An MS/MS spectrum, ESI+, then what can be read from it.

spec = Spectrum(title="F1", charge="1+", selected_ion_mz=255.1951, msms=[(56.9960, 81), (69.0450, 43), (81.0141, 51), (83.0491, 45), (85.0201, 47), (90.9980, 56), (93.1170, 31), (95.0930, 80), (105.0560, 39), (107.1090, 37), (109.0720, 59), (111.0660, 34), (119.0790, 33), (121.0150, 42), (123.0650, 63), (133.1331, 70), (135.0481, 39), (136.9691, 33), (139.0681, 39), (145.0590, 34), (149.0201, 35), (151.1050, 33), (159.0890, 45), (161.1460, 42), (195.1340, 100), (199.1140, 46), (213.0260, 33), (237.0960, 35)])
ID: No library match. No formula scored well. Retention time: 9.9 min.

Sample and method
Source: Homo sapiens
MS platform: Orbitrap Eclipse
Preparation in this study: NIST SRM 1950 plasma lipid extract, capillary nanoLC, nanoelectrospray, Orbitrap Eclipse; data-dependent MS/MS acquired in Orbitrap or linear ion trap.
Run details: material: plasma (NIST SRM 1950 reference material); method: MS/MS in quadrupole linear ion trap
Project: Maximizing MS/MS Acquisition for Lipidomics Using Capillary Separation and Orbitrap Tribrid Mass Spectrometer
